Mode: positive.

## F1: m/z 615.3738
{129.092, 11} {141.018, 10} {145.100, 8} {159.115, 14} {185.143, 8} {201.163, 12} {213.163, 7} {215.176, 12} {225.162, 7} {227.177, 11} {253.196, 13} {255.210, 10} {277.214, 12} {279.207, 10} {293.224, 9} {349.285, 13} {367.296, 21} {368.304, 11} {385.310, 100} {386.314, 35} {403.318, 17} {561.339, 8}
Tentative composition C32H55O11+. Class: Steroids and steroid derivatives. RT 383 s.
Fragment ions: 561.339 C32H49O8+ (loss of 3 H2O) | 403.318 C26H43O3+ | 385.310 C26H41O2+ | 293.224 C22H29+ | 277.214 C18H29O2+ | 255.210 C19H27+ | 253.196 C19H25+ | 227.177 C17H23+ | 225.162 C17H21+ | 213.163 C16H21+ | 201.163 C15H21+ | 159.115 C12H15+ | 145.100 C11H13+ | 141.018 C6H5O4+ | 129.092 C7H13O2+

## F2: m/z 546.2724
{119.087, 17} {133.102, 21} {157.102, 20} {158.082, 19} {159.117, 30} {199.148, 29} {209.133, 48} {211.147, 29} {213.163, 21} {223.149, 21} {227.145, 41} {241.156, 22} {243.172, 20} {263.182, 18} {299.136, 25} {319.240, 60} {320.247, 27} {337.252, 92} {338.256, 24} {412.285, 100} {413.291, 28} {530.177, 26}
[M+H]+ of C26H43NO9S; a weak lead is CC(CCC(=O)NCC(=O)O)C1CCC2C3C(O)CC4CC(OS(=O)(=O)O)CCC4(C)C3CC(O)C12C or something close to it. RT 346 s.
Chance of each structure for C26H43NO9S [M+H]+: CC(CCC(=O)NCC(=O)O)C1CCC2C3C(O)CC4CC(OS(=O)(=O)O)CCC4(C)C3CC(O)C12C 0.19 | CC(CCC(=O)NCC(=O)O)C1CCC2C3C(OS(=O)(=O)O)CC4CC(O)CCC4(C)C3CC(O)C12C 0.06 | something else 0.75
Fragment ions: 319.240 C24H31+ | 243.172 C17H23O+ | 241.156 C17H21O+ | 227.145 C13H23OS+ | 213.163 C16H21+ | 211.147 C16H19+ | 209.133 C16H17+ | 199.148 C15H19+ | 159.117 C12H15+ | 158.082 C7H12NO3+ | 133.102 C10H13+ | 119.087 C6H15S+

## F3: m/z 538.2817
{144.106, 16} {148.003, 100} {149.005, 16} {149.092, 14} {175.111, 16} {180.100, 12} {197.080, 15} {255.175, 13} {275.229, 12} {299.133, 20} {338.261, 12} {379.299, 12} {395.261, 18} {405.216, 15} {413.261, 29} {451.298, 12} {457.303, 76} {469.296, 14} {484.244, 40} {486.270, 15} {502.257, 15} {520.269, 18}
Tentative composition C26H45NNaO7S+. RT 365 s.
Fragment ions: 520.269 C26H43NNaO6S+ (loss of H2O) | 469.296 C26H45O5S+ (loss of NNaO2) | 451.298 C24H44NaO6+ (loss of C2HNOS) | 413.261 C24H38NaO4+ | 175.111 C12H15O+ | 149.092 C8H14NaO+

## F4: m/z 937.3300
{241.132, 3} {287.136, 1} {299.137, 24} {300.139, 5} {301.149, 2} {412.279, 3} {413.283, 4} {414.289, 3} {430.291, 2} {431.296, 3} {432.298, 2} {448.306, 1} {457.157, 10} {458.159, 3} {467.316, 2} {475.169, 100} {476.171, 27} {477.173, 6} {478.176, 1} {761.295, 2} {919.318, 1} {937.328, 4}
[M+H]+ of C45H52N4O18; a weak lead is Bilirubin diglucuronide, C=CC1=C(C)C(=Cc2[nH]c(Cc3[nH]c(C=C4NC(=O)C(C)=C4C=C)c(C)c3CCC(=O)OC3OC(C(=O)O)C(O)C(O)C3O)c(CCC(=O)OC3OC(C(=O)O)C(O)C(O)C3O)c2C)NC1=O or something close to it. RT 392 s.
Chance of each structure for C45H52N4O18 [M+H]+: Bilirubin diglucuronide, C=CC1=C(C)C(=Cc2[nH]c(Cc3[nH]c(C=C4NC(=O)C(C)=C4C=C)c(C)c3CCC(=O)OC3OC(C(=O)O)C(O)C(O)C3O)c(CCC(=O)OC3OC(C(=O)O)C(O)C(O)C3O)c2C)NC1=O 0.30 | C=CC1=C(C)C(OC(=O)C2OC(O)C(O)C(O)C2O)=NC1=Cc1[nH]c(Cc2[nH]c(C=C3N=C(OC(=O)C4OC(O)C(O)C(O)C4O)C(C=C)=C3C)c(C)c2CCC(=O)O)c(CCC(=O)O)c1C 0.04 | something else 0.66

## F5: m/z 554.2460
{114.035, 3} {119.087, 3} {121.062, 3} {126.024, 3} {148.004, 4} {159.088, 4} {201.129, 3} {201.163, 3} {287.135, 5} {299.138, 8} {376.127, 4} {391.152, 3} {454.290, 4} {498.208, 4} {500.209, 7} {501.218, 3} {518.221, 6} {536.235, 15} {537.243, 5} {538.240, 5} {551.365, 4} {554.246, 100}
Precursor loses H2O to 536.235, 2 H2O to 518.221. No formula scored well. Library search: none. RT 358 s.

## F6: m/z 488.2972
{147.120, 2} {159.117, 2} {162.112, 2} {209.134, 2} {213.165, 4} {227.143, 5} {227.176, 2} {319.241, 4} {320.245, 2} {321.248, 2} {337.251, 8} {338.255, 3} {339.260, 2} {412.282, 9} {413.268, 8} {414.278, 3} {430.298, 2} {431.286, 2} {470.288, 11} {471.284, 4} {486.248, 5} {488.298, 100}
[M+Na]+ of C26H43NO6; a weak lead is glycocholic acid, CC(CCC(=O)NCC(=O)O)C1CCC2C3C(O)CC4CC(O)CCC4(C)C3CC(O)C12C or something close to it. Class: Steroids and steroid derivatives. RT 383 s.
Fragment ions: 488.298 precursor | 470.288 C26H41NNaO5+ (loss of H2O) | 430.298 C26H40NO4+ (loss of H3NaO2) | 227.143 C16H19O+ | 213.165 C16H21+ | 209.134 C16H17+ | 162.112 C7H16NO3+ | 159.117 C12H15+

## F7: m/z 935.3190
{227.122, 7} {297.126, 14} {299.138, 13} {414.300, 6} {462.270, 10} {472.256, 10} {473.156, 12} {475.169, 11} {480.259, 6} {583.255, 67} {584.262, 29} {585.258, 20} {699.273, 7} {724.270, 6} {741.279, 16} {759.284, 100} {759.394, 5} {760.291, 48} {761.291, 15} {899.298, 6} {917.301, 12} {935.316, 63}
Tentative composition C45H51N4O18+. RT 358 s.
Fragment ions: 935.316 precursor | 917.301 C45H49N4O17+ (loss of H2O) | 899.298 C45H47N4O16+ (loss of 2 H2O) | 414.300 C26H40NO3+ | 299.138 C17H19N2O3+ | 227.122 C7H19N2O6+

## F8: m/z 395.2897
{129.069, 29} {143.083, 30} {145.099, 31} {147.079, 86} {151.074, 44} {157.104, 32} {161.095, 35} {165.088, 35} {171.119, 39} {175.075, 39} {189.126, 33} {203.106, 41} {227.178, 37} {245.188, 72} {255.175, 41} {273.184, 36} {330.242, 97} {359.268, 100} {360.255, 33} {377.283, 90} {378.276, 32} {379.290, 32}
Precursor loses H2O + NH3 to 360.255, 2 H2O to 359.268. Formula candidates: C22H39N2O4+ 0.88. The first would be C22H38N2O4 as [M+H]+. If C22H39N2O4+: main product ions: 377.283 C22H37N2O3+, 360.255 C22H34NO3+, 359.268 C22H35N2O2+, 330.242 C21H32NO2+, 203.106 C13H15O2+, 189.126 C13H17O+, 175.075 C11H11O2+, 165.088 C5H13N2O4+, 161.095 C11H13O+, 151.074 C9H11O2+, 147.079 C10H11O+, 145.099 C11H13+, 143.083 C6H11N2O2+, 129.069 C10H9+. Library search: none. RT 380 s.

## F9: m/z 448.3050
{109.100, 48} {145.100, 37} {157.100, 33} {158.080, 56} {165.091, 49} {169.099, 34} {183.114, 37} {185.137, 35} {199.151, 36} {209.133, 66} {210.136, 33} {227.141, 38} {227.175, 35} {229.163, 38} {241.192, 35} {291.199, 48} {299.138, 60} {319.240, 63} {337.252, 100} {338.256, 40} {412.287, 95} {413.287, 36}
[M+H-H2O]+ of C26H43NO6; probably glycocholic acid, CC(CCC(=O)NCC(=O)O)C1CCC2C3C(O)CC4CC(O)CCC4(C)C3CC(O)C12C or a near isomer. RT 349 s.
Fragment ions: 412.287 C26H38NO3+ (loss of 2 H2O) | 337.252 C24H33O+ | 319.240 C24H31+ | 241.192 C18H25+ | 227.141 C16H19O+ | 209.133 C16H17+ | 169.099 C13H13+ | 165.091 C10H13O2+ | 158.080 C7H12NO3+ | 157.100 C12H13+ | 145.100 C11H13+ | 109.100 C8H13+

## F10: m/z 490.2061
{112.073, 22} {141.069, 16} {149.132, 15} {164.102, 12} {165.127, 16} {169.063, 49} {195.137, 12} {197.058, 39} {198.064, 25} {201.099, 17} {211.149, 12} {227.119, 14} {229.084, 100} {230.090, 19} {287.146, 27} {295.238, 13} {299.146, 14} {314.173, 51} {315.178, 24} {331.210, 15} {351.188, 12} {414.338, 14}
C25H32NO9+; most likely C25H31NO9 as [M+H]+. No structure assigned. A better scan would help confirm this. RT 340 s.
Chance of each structure for C25H31NO9 [M+H]+: COc1cc(C=CC=CC=CC(=O)N2CCCCC2)ccc1OC1OC(C(=O)O)C(O)C(O)C1O (in silico) 0.12 | something else 0.88
Fragment ions: 314.173 C19H24NO3+ | 299.146 C15H23O6+ | 295.238 C22H31+ | 287.146 C14H23O6+ | 229.084 C14H13O3+ | 211.149 C16H19+ | 197.058 C13H9O2+ | 195.137 C12H19O2+ | 169.063 C12H9O+ | 165.127 C11H17O+ | 149.132 C11H17+ | 141.069 C11H9+

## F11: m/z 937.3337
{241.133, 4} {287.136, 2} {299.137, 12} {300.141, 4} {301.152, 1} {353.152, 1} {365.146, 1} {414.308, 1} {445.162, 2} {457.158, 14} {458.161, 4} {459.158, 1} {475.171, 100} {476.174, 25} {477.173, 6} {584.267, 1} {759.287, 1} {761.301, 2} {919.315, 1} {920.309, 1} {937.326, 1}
[M+H]+ of C45H52N4O18; a weak lead is Bilirubin diglucuronide, C=CC1=C(C)C(=Cc2[nH]c(Cc3[nH]c(C=C4NC(=O)C(C)=C4C=C)c(C)c3CCC(=O)OC3OC(C(=O)O)C(O)C(O)C3O)c(CCC(=O)OC3OC(C(=O)O)C(O)C(O)C3O)c2C)NC1=O or something close to it. RT 381 s.
Chance of each structure for C45H52N4O18 [M+H]+: Bilirubin diglucuronide, C=CC1=C(C)C(=Cc2[nH]c(Cc3[nH]c(C=C4NC(=O)C(C)=C4C=C)c(C)c3CCC(=O)OC3OC(C(=O)O)C(O)C(O)C3O)c(CCC(=O)OC3OC(C(=O)O)C(O)C(O)C3O)c2C)NC1=O 0.30 | C=CC1=C(C)C(OC(=O)C2OC(O)C(O)C(O)C2O)=NC1=Cc1[nH]c(Cc2[nH]c(C=C3N=C(OC(=O)C4OC(O)C(O)C(O)C4O)C(C=C)=C3C)c(C)c2CCC(=O)O)c(CCC(=O)O)c1C 0.04 | something else 0.66

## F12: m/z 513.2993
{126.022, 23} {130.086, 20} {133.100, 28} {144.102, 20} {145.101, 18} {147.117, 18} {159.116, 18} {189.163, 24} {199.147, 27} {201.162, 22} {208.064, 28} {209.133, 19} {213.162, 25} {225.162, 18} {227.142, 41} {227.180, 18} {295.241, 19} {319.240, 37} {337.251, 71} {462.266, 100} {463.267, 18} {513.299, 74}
Low-mass fragments fit 147.117 C11H15+. No formula scored well. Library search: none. RT 369 s.

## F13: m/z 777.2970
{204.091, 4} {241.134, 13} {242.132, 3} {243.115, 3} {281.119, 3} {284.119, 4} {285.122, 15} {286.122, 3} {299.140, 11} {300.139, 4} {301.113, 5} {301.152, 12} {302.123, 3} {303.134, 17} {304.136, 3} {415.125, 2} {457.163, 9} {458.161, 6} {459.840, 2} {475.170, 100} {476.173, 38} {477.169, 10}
Tentative composition C39H45N4O13+. RT 373 s.
Fragment ions: 285.122 C16H17N2O3+ | 241.134 C15H17N2O+

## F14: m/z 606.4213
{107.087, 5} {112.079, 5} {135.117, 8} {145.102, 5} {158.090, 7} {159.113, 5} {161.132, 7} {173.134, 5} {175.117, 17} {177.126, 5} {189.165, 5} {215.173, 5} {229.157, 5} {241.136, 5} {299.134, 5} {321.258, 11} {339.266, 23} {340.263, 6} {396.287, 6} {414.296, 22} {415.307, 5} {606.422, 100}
Low-mass fragments fit 161.132 C12H17+, 135.117 C10H15+. No formula scored well. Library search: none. RT 380 s.

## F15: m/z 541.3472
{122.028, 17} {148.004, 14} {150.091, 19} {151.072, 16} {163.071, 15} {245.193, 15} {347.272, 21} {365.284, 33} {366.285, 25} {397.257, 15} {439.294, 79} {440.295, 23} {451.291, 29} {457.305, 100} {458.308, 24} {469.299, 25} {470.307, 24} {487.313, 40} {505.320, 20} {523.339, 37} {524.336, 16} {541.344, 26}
Tentative composition C28H49N2O8+. A better scan would help confirm this. RT 379 s.
Fragment ions: 541.344 precursor | 523.339 C28H47N2O7+ (loss of H2O) | 505.320 C28H45N2O6+ (loss of 2 H2O) | 487.313 C28H43N2O5+ (loss of 3 H2O) | 470.307 C25H44NO7+ (loss of C3H5NO) | 457.305 C27H41N2O4+ (loss of CH8O4) | 439.294 C27H39N2O3+ | 366.285 C18H40NO6+ | 365.284 C26H37O+ | 347.272 C26H35+ | 163.071 C5H11N2O4+ | 151.072 C4H11N2O4+ | 150.091 C9H12NO+

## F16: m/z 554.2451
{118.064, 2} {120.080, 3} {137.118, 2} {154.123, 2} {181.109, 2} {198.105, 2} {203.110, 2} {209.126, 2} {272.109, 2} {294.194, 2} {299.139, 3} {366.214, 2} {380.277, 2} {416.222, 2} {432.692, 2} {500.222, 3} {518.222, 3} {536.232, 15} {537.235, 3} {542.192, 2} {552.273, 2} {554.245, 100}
Precursor loses H2O to 536.232, 2 H2O to 518.222. No formula scored well. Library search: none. RT 360 s.

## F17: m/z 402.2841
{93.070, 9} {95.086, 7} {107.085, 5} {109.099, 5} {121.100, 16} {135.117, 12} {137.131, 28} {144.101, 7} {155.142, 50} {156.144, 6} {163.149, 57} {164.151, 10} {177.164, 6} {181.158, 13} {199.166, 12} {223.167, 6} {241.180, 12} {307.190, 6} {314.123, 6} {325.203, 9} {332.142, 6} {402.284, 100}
C21H40NO6+; most likely C21H39NO6 as [M+H]+. No structure assigned. RT 360 s.
Fragment ions: 402.284 precursor | 325.203 C18H29O5+ (loss of C3H11NO) | 307.190 C18H27O4+ (loss of C3H13NO2) | 241.180 C14H25O3+ | 223.167 C14H23O2+ | 181.158 C12H21O+ | 177.164 C13H21+ | 163.149 C12H19+ | 155.142 C10H19O+ | 144.101 C7H14NO2+ | 137.131 C10H17+ | 135.117 C10H15+ | 121.100 C9H13+ | 109.099 C8H13+ | 107.085 C8H11+ | 95.086 C7H11+ | 93.070 C7H9+

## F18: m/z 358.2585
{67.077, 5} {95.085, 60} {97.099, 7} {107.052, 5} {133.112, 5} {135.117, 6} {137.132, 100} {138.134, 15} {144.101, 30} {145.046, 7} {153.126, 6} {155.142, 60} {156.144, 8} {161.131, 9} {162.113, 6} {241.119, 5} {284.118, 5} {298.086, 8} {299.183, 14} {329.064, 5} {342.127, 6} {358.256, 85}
Tentative composition C19H36NO5+. A better scan would help confirm this. RT 361 s.
Fragment ions: 358.256 precursor | 299.183 C16H27O5+ (loss of C3H9N) | 162.113 C7H16NO3+ | 161.131 C12H17+ | 155.142 C10H19O+ | 153.126 C10H17O+ | 144.101 C7H14NO2+ | 137.132 C10H17+ | 135.117 C10H15+ | 97.099 C7H13+ | 95.085 C7H11+

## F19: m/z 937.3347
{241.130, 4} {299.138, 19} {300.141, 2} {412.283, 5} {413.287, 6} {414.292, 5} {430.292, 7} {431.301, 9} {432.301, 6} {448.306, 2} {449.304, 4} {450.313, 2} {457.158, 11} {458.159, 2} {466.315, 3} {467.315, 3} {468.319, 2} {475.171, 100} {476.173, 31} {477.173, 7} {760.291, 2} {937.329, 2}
[M+H]+ of C45H52N4O18; a weak lead is Bilirubin diglucuronide, C=CC1=C(C)C(=Cc2[nH]c(Cc3[nH]c(C=C4NC(=O)C(C)=C4C=C)c(C)c3CCC(=O)OC3OC(C(=O)O)C(O)C(O)C3O)c(CCC(=O)OC3OC(C(=O)O)C(O)C(O)C3O)c2C)NC1=O or something close to it. RT 382 s.
Chance of each structure for C45H52N4O18 [M+H]+: Bilirubin diglucuronide, C=CC1=C(C)C(=Cc2[nH]c(Cc3[nH]c(C=C4NC(=O)C(C)=C4C=C)c(C)c3CCC(=O)OC3OC(C(=O)O)C(O)C(O)C3O)c(CCC(=O)OC3OC(C(=O)O)C(O)C(O)C3O)c2C)NC1=O 0.30 | C=CC1=C(C)C(OC(=O)C2OC(O)C(O)C(O)C2O)=NC1=Cc1[nH]c(Cc2[nH]c(C=C3N=C(OC(=O)C4OC(O)C(O)C(O)C4O)C(C=C)=C3C)c(C)c2CCC(=O)O)c(CCC(=O)O)c1C 0.04 | something else 0.66
Fragment ions: 937.329 precursor | 299.138 C17H19N2O3+

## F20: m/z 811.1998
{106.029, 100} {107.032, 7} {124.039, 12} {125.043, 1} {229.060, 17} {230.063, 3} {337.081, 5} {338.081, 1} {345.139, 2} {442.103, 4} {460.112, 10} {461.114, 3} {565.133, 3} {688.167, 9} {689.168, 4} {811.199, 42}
Likely inositol hexanicotinate, O=C(OC1C(OC(=O)c2cccnc2)C(OC(=O)c2cccnc2)C(OC(=O)c2cccnc2)C(OC(=O)c2cccnc2)C1OC(=O)c1cccnc1)c1cccnc1 (C42H30N6O12, [M+H]+). Class: Carboxylic acids and derivatives. RT 376 s.
Chance of each structure for C42H30N6O12 [M+H]+: inositol hexanicotinate, O=C(OC1C(OC(=O)c2cccnc2)C(OC(=O)c2cccnc2)C(OC(=O)c2cccnc2)C(OC(=O)c2cccnc2)C1OC(=O)c1cccnc1)c1cccnc1 0.81 | something else 0.19
Fragment ions: 811.199 precursor | 229.060 C12H9N2O3+ | 124.039 C6H6NO2+ (*OC(=O)c1cccnc1) | 106.029 C6H4NO+ (*C(=O)c1cccnc1)

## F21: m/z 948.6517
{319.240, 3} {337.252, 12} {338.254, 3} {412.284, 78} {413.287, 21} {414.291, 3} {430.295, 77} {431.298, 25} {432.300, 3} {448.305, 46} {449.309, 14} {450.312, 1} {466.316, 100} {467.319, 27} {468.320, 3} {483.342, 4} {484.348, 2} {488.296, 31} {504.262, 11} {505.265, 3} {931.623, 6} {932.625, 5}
Likely glycocholic acid, CC(CCC(=O)NCC(=O)O)C1CCC2C3C(O)CC4CC(O)CCC4(C)C3CC(O)C12C (C26H43NO6, [2M+NH4]+). Another ion of the same compound would help confirm this. RT 387 s.
Fragment ions: 932.625 C51H86N3O12+ (loss of CH4) | 931.623 C52H87N2O12+ (loss of NH3) | 430.295 C26H40NO4+ | 337.252 C24H33O+

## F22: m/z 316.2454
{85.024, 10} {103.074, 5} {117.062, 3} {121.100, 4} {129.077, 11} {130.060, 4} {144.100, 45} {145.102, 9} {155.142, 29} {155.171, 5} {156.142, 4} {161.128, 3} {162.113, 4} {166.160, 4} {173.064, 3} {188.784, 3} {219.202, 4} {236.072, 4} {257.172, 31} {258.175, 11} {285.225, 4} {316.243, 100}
Precursor loses C3H9N to 257.172. Low-mass fragments fit 166.160 C11H20N+. No formula scored well. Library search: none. RT 396 s.

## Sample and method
Listed for the study as a whole: Homo sapiens, Rattus norvegicus
Instrument: maXis
Preparation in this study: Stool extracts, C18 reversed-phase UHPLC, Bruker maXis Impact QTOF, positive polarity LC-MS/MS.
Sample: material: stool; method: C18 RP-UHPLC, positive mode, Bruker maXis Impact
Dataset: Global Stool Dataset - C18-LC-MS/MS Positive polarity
Keywords: Stool
Repository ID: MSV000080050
